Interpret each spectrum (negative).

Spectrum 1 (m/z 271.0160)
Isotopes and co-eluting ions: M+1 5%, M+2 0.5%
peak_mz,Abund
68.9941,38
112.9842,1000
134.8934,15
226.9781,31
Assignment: Likely inorganic or metal-containing ion. Retention time: 1931 s. Collision energy 21.5.

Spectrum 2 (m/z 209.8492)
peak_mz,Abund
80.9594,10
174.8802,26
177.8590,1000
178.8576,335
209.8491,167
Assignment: Likely inorganic or metal-containing ion. Retention time: 1933 s. Collision energy 21.5.

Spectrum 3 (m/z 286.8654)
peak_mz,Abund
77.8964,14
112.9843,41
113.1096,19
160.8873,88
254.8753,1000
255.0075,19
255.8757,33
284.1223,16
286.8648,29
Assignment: Likely inorganic or metal-containing ion. This scan alone may not settle the call. Retention time: 1933 s. Collision energy 21.5.

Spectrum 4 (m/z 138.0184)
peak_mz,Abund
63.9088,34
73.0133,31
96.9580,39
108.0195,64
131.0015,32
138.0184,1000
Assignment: Likely inorganic or metal-containing ion. This scan alone may not settle the call. Retention time: 1934 s. Collision energy 21.5.

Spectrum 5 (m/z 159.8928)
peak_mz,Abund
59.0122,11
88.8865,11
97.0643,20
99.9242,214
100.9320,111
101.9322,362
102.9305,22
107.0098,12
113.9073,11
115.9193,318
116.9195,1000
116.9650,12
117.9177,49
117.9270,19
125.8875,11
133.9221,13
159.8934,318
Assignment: Likely inorganic or metal-containing ion. The spectrum may be mixed. Retention time: 1934 s. Collision energy 21.5.

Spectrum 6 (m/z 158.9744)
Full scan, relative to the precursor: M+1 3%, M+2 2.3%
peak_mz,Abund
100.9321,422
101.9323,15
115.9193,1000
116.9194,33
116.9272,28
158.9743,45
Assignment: Likely inorganic or metal-containing ion. Retention time: 1935 s. Collision energy 21.5.

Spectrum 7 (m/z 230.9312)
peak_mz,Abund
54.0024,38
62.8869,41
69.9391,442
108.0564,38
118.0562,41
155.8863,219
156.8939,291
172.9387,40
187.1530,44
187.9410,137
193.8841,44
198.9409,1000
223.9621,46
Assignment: Likely inorganic or metal-containing ion. Retention time: 1935 s. Collision energy 21.5.

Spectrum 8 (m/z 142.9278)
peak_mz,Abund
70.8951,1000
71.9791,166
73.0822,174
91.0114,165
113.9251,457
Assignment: Likely inorganic or metal-containing ion. The spectrum may be mixed. Retention time: 1935 s. Collision energy 21.5.

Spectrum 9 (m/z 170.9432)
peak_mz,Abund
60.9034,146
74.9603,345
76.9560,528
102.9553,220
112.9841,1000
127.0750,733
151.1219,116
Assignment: Likely inorganic or metal-containing ion. The spectrum may be mixed. Retention time: 1935 s. Collision energy 21.5.

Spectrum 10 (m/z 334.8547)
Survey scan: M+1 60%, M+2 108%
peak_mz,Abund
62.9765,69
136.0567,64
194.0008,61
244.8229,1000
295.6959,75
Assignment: Likely inorganic or metal-containing ion. Retention time: 1936 s. Collision energy 21.5.

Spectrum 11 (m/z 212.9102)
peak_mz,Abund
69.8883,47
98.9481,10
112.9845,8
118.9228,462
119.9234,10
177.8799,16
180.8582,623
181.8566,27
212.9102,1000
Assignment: Likely inorganic or metal-containing ion. Retention time: 1936 s. Collision energy 21.5.

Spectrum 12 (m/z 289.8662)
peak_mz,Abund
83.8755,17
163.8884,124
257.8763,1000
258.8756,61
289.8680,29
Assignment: Likely inorganic or metal-containing ion. This scan alone may not settle the call. Retention time: 1937 s. Collision energy 21.5.

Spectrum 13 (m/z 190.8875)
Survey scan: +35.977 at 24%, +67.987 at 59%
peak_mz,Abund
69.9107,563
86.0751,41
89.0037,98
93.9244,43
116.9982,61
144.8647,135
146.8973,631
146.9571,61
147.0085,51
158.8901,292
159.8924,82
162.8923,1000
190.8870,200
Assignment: Likely inorganic or metal-containing ion. Retention time: 1937 s. Collision energy 21.5.

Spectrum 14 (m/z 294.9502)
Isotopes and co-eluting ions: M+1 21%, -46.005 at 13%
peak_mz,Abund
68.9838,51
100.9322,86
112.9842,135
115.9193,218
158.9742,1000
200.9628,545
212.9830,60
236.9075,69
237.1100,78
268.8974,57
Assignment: Likely inorganic or metal-containing ion. Retention time: 1938 s. Collision energy 21.5.

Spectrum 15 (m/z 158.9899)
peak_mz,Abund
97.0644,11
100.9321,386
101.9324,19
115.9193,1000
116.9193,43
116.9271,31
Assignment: Likely inorganic or metal-containing ion. The spectrum may be mixed. Retention time: 1938 s. Collision energy 21.5.

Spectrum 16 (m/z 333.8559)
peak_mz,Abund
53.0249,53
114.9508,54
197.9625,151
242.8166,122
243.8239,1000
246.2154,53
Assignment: Likely inorganic or metal-containing ion. This scan alone may not settle the call. Retention time: 1938 s. Collision energy 21.5.

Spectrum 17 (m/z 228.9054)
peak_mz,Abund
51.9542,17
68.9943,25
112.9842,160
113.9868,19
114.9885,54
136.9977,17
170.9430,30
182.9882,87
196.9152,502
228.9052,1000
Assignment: Likely inorganic or metal-containing ion. Retention time: 1939 s. Collision energy 21.5.

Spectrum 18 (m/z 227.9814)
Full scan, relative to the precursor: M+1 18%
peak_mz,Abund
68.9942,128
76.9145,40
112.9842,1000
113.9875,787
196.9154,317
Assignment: Likely inorganic or metal-containing ion. Retention time: 1939 s. Collision energy 21.5.

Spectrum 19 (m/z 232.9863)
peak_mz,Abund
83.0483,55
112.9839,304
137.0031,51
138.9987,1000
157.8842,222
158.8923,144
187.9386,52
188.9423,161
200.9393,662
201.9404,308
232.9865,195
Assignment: Likely inorganic or metal-containing ion. The spectrum may be mixed. Retention time: 1939 s. Collision energy 21.5.

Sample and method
Source: Solanum lycopersicum
Instrument: Thermo Q Exactive Plus Orbitrap
Method: C30 reversed phase, negative mode
Treatment: hypoxia (48 h waterlogging)
Extract: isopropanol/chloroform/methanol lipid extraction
Strain: Moneymaker
Material: roots
Study: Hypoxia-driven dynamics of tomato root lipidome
